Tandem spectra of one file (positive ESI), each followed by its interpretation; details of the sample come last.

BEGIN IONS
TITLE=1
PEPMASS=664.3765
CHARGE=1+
73.029 100 C3H5O2+
89.060 31 C4H9O2+
133.086 17 C6H13O3+
117.055 5 C5H9O3+
86.097 5
87.045 4 C4H7O2+
177.113 3
68.881 3
END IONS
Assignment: C28H58NO16+; most likely C28H54O16 as [M+NH4]+. No structure assigned. Class: Carboxylic acids and derivatives. Eluted at 192 s.
Structure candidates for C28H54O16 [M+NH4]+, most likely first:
- O=C(O)CCOCCOCCOCCOCCOCCOCCOCCOCCOCCOCCOCCOCCC(=O)O: 0.28
- O=COCCOCCOCCOCCOCCOCCOCCOCCOCCOCCOCCOCCOCCOC=O (in silico): 0.06
- other: 0.66

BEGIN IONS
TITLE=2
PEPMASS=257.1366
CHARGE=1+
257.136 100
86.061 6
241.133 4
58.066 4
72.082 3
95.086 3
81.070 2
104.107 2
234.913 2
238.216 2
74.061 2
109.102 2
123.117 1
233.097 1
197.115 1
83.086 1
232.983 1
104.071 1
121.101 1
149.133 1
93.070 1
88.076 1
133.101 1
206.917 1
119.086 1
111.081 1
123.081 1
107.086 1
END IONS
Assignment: Mass differences fit C2H4O2 to 197.115. Small ions: 149.133 C11H17+, 133.101 C10H13+, 123.117 C9H15+, 121.101 C9H13+, 119.086 C9H11+, 107.086 C8H11+, 104.107 C5H14NO+, 104.071 C4H10NO2+, 95.086 C7H11+, 93.070 C7H9+, 88.076 C4H10NO+, 86.061 C4H8NO+, 83.086 C6H11+, 81.070 C6H9+, 74.061 C3H8NO+, 72.082 C4H10N+, 58.066 C3H8N+. Often a marker: 104.107 (choline); isomers are possible. Formula: undetermined. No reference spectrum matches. Eluted at 192 s.

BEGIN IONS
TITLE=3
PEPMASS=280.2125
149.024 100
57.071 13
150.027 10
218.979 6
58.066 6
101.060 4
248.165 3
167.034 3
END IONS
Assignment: Small ions: 58.066 C3H8N+, 57.071 C4H9+. Formula: undetermined. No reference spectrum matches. Eluted at 192 s.

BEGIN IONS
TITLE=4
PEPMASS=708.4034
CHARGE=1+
73.029 100 C3H5O2+
89.060 25 C4H9O2+
133.086 14 C6H13O3+
184.074 6
86.097 6
87.045 5 C4H7O2+
117.055 5 C5H9O3+
205.108 3
END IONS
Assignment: Tentative composition C30H62NO17+. Class: Carboxylic acids and derivatives. Eluted at 192 s.
Structure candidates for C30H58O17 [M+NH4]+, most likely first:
- O=C(O)CCOCCOCCOCCOCCOCCOCCOCCOCCOCCOCCOCCOCCOCCC(=O)O: 0.28
- O=COCCOCCOCCOCCOCCOCCOCCOCCOCCOCCOCCOCCOCCOCCOC=O (in silico): 0.06
- COC(=O)COCCOCCOCCOCCOCCOCCOCCOCCOCCOCCOCCOCCOCC(=O)OC: 0.03
- other: 0.63

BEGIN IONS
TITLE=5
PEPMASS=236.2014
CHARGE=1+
236.201 100 precursor
104.071 72
179.107 61
177.055 41
211.941 40
95.086 31 C7H11+ loss of C8H15NO
213.941 28
121.102 26 C9H13+ loss of C6H13NO
81.071 26 C6H9+ loss of C9H17NO
107.086 24 C8H11+ loss of C7H15NO
135.117 22 C10H15+ loss of C5H11NO
133.102 20 C10H13+ loss of C5H13NO
109.101 20 C8H13+ loss of C7H13NO
137.097 17 C9H13O+ loss of C6H13N
93.071 17 C7H9+ loss of C8H17NO
83.086 15 C6H11+ loss of C9H15NO
72.082 15
69.071 14 C5H9+ loss of C10H17NO
218.190 14
123.081 14 C8H11O+ loss of C7H15N
58.066 14
135.081 13 C9H11O+ loss of C6H15N
171.120 13
57.071 13 C4H9+ loss of C11H17NO
191.106 13
119.086 13 C9H11+ loss of C6H15NO
109.065 13 C7H9O+ loss of C8H17N
149.097 12 C10H13O+ loss of C5H13N
END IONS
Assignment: Tentative composition C15H26NO+. This spectrum alone may not be enough to confirm it. Eluted at 193 s.

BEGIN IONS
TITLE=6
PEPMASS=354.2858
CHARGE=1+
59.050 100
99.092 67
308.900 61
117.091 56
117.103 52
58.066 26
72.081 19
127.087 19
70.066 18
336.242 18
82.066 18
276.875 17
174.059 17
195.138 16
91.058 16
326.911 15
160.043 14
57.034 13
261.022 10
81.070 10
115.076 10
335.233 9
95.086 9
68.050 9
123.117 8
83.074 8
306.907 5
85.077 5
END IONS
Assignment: Small ions: 123.117 C9H15+, 117.103 C5H13N2O+, 117.091 C6H13O2+, 115.076 C6H11O2+, 99.092 C5H11N2+, 95.086 C7H11+, 82.066 C5H8N+, 81.070 C6H9+, 72.081 C4H10N+, 70.066 C4H8N+, 68.050 C4H6N+, 59.050 C3H7O+, 58.066 C3H8N+, 57.034 C3H5O+. Often a marker: 70.066 (proline immonium); isomers are possible. Formula: undetermined. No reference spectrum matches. Eluted at 194 s.

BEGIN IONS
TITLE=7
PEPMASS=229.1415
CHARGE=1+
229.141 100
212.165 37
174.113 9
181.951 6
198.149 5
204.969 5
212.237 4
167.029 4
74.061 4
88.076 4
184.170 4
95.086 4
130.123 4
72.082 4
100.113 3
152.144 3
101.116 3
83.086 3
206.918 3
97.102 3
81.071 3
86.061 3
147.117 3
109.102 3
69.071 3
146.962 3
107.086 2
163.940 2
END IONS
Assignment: Small ions: 152.144 C10H18N+, 100.113 C6H14N+, 72.082 C4H10N+. Formula: undetermined. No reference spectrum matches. Eluted at 195 s.

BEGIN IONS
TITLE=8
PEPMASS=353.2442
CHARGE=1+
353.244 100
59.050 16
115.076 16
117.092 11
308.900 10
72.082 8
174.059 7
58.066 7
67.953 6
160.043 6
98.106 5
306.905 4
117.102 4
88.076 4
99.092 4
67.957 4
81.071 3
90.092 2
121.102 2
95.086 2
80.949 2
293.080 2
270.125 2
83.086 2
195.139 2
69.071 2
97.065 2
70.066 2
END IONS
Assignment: Small ions: 121.102 C9H13+, 117.102 C5H13N2O+, 117.092 C6H13O2+, 115.076 C6H11O2+, 99.092 C5H11N2+, 97.065 C6H9O+, 95.086 C7H11+, 90.092 C4H12NO+, 88.076 C4H10NO+, 83.086 C6H11+, 81.071 C6H9+, 72.082 C4H10N+, 70.066 C4H8N+, 69.071 C5H9+, 59.050 C3H7O+, 58.066 C3H8N+. Ranked ion formulas (unconfirmed): C19H33N2O4+ (61% of fragment height). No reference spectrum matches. Eluted at 195 s.

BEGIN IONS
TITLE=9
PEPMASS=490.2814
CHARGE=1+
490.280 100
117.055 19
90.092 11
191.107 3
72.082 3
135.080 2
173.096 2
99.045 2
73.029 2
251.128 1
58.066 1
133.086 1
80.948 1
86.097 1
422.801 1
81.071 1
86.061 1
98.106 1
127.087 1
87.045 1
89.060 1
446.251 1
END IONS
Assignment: Small ions: 117.055 C5H9O3+, 99.045 C5H7O2+, 90.092 C4H12NO+, 73.029 C3H5O2+, 72.082 C4H10N+. Formula: undetermined. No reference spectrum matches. Eluted at 195 s.

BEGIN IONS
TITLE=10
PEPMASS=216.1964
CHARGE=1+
216.196 100 precursor
100.076 49
133.101 19
198.185 12 C12H24NO+ loss of H2O
151.112 10
151.940 9
184.134 9
192.978 7
109.102 6 C8H13+ loss of C4H13NO2
184.170 6 C11H22NO+ loss of CH4O
74.097 5
161.096 4
107.086 4 C8H11+ loss of C4H15NO2
159.117 4
72.082 4
169.952 3
210.989 3
155.070 3
143.086 3
95.086 3 C7H11+ loss of C5H15NO2
199.076 3
104.071 3
173.133 3
119.086 3
128.107 3
57.071 3 C4H9+ loss of C8H17NO2
157.101 3
101.079 3
END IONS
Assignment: Tentative composition C12H26NO2+. This scan alone may not settle the call. Eluted at 196 s.

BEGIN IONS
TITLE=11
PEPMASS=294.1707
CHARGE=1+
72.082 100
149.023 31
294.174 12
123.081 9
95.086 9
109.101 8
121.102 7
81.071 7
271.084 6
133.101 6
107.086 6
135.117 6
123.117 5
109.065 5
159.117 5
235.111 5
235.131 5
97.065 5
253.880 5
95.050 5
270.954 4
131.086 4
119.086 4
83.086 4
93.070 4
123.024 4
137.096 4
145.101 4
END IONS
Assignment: Ranked ion formulas (unconfirmed): C16H24NO4+ (69% of fragment height). Assuming C16H24NO4+: assigned ions: 159.117 C12H15+, 149.023 C8H5O3+, 135.117 C10H15+, 133.101 C10H13+, 131.086 C10H11+, 123.117 C9H15+, 123.081 C8H11O+, 121.102 C9H13+, 119.086 C9H11+, 109.101 C8H13+, 109.065 C7H9O+, 107.086 C8H11+, 97.065 C6H9O+, 95.086 C7H11+, 95.050 C6H7O+, 83.086 C6H11+, 81.071 C6H9+, 72.082 C4H10N+. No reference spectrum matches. Eluted at 196 s.

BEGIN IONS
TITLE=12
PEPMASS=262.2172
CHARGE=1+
262.217 100 precursor
244.206 73 C17H26N+ loss of H2O
245.209 14
120.081 11 C8H10N+ loss of C9H18O
95.086 5 C7H11+ loss of C10H17NO
109.102 5 C8H13+ loss of C9H15NO
121.101 5 C9H13+ loss of C8H15NO
133.101 5 C10H13+ loss of C7H15NO
81.070 4 C6H9+ loss of C11H19NO
188.143 4 C13H18N+ loss of C4H10O
201.112 4
93.071 4 C7H9+ loss of C10H19NO
123.081 4 C8H11O+ loss of C9H17N
119.086 3 C9H11+ loss of C8H17NO
217.122 3
149.096 3 C10H13O+ loss of C7H15N
239.897 3
149.024 3
107.086 3 C8H11+ loss of C9H17NO
131.086 3 C10H11+ loss of C7H17NO
123.117 3 C9H15+ loss of C8H13NO
105.071 3 C8H9+ loss of C9H19NO
147.117 3 C11H15+ loss of C6H13NO
200.201 3
86.097 3
201.128 3
244.134 3
113.060 3
END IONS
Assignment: Tentative composition C17H28NO+. This scan alone may not settle the call. Eluted at 196 s.

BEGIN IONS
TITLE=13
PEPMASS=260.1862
69.034 100 C4H5O+ loss of C9H21NO3
87.045 50 C4H7O2+ loss of C9H19NO2
72.082 45 C4H10N+ loss of C9H16O4
212.951 36
200.201 31
242.076 28
236.949 27
208.955 25
76.077 24 C3H10NO+ loss of C10H16O3
242.190 23
121.101 21 C9H13+ loss of C4H13NO4
83.086 21 C6H11+ loss of C7H15NO4
194.941 20
58.066 19 C3H8N+
109.101 19 C8H13+ loss of C5H13NO4
57.071 18 C4H9+
149.024 18
101.060 17 C5H9O2+ loss of C8H17NO2
107.086 17 C8H11+ loss of C5H15NO4
254.960 16
188.143 16 C13H18N+ loss of H8O4
226.966 16
90.092 16 C4H12NO+ loss of C9H14O3
95.086 16 C7H11+ loss of C6H15NO4
217.957 15
146.096 15 C10H12N+ loss of C3H14O4
237.909 14
81.071 14 C6H9+ loss of C7H17NO4
END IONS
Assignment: Tentative composition C13H26NO4+. This spectrum alone may not be enough to confirm it. Eluted at 197 s.

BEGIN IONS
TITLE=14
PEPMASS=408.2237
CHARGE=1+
69.034 100 C4H5O+
155.070 82 C8H11O3+
173.081 42 C8H13O4+
87.045 39 C4H7O2+
105.055 30 C4H9O3+
191.091 29 C8H15O5+
235.056 9
137.071 8
149.019 7
72.082 6
259.118 6 C12H19O6+ loss of C6H15NO3
86.061 4
73.029 3
241.106 3
127.087 3
123.117 3
385.136 3
95.086 2
89.060 2
106.087 2
98.104 2
109.101 2
END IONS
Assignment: C18H34NO9+; most likely C18H30O9 as [M+NH4]+. No structure assigned. Class: Carboxylic acids and derivatives. This scan alone may not settle the call. Eluted at 197 s.
Structure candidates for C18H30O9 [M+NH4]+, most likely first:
- CCOC(=O)CC(C)OC(=O)CC(C)OC(=O)CC(C)OC(=O)CC(C)O (in silico): 0.17
- other: 0.83

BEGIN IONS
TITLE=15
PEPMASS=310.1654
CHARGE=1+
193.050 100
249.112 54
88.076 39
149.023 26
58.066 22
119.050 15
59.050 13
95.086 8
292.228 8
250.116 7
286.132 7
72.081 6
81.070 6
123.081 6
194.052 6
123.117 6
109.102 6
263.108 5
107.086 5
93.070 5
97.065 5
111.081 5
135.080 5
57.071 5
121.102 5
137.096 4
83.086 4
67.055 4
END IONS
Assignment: Ranked ion formulas (unconfirmed): C16H24NO5+ (82% of fragment height). Assuming C16H24NO5+: peaks explained: 249.112 C14H17O4+, 193.050 C10H9O4+, 149.023 C8H5O3+, 137.096 C9H13O+, 135.080 C9H11O+, 123.117 C9H15+, 123.081 C8H11O+, 121.102 C9H13+, 119.050 C8H7O+, 111.081 C7H11O+, 109.102 C8H13+, 107.086 C8H11+, 97.065 C6H9O+, 95.086 C7H11+, 93.070 C7H9+, 88.076 C4H10NO+, 83.086 C6H11+, 81.070 C6H9+, 72.081 C4H10N+, 59.050 C3H7O+, 58.066 C3H8N+, 57.071 C4H9+. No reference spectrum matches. Eluted at 198 s.

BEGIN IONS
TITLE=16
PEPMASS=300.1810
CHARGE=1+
72.082 100
226.180 72 C13H24NO2+ loss of C2H2O3
58.066 69
95.086 55 C7H11+
277.070 54
81.071 52 C6H9+
121.102 46 C9H13+ loss of C6H13NO5
86.061 43
109.102 42 C8H13+ loss of C7H13NO5
83.086 42 C6H11+
180.175 41 C12H22N+ loss of C3H4O5
163.149 37 C12H19+ loss of C3H7NO5
135.117 33 C10H15+ loss of C5H11NO5
282.243 32
123.117 31 C9H15+ loss of C6H11NO5
107.086 29 C8H11+ loss of C7H15NO5
88.076 28
194.990 28
182.991 26
111.081 26 C7H11O+ loss of C8H15NO4
149.060 25 C9H9O2+ loss of C6H17NO3
57.071 24 C4H9+
242.211 23
99.092 23
119.086 23 C9H11+ loss of C6H15NO5
93.070 22 C7H9+
213.074 22
69.071 22 C5H9+
END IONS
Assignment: Tentative composition C15H26NO5+. This spectrum alone may not be enough to confirm it. Eluted at 199 s.

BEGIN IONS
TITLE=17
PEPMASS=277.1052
277.105 100 precursor
87.045 25 C4H7O2+ loss of C9H11NaO3
149.024 17 C8H5O3+ loss of C5H13NaO2
229.928 12
117.070 10 C9H9+ loss of C4H9NaO5
171.120 9
226.894 8
142.087 8
216.981 6
69.034 6 C4H5O+
235.169 6
95.086 6 C7H11+ loss of C6H7NaO5
215.127 6
133.104 5
231.108 5
81.071 4 C6H9+ loss of C7H9NaO5
135.117 4 C10H15+ loss of C3H3NaO5
121.101 4 C9H13+ loss of C4H5NaO5
109.101 4 C8H13+ loss of C5H5NaO5
107.086 4 C8H11+ loss of C5H7NaO5
224.928 4
143.088 4
86.061 4
260.237 3
72.082 3
260.165 2
105.055 2 C4H9O3+ loss of C9H9NaO2
98.106 2
END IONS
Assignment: Tentative composition C13H18NaO5+. Another ion of the same compound would help confirm this. Eluted at 199 s.

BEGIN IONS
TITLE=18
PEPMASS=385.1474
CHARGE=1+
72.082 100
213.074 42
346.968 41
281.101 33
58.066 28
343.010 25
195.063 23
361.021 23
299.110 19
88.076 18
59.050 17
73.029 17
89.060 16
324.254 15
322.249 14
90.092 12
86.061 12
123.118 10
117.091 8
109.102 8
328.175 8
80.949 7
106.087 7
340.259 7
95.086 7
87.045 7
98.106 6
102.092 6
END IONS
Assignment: Composition C16H26NaO9+; not identified further. This scan alone may not settle the call. Some main peaks are unassigned, so the spectrum may be mixed. Eluted at 200 s.

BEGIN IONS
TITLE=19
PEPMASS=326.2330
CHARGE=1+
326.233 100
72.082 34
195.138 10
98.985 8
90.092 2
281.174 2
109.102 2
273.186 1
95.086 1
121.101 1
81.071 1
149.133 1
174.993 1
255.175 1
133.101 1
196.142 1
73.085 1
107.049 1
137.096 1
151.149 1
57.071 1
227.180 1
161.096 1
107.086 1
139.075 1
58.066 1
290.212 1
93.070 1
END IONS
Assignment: Ranked ion formulas (unconfirmed): C18H32NO4+ (77% of fragment height). Assuming C18H32NO4+: fragment formulas: 273.186 C18H25O2+, 195.138 C12H19O2+, 109.102 C8H13+, 95.086 C7H11+, 90.092 C4H12NO+, 72.082 C4H10N+. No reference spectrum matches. Eluted at 200 s.

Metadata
Source: Mus musculus
Mass spectrometer: Q Exactive Plus
This injection: treatment: acetamiprid; strain: Neuro-2a; material: cells
Dataset: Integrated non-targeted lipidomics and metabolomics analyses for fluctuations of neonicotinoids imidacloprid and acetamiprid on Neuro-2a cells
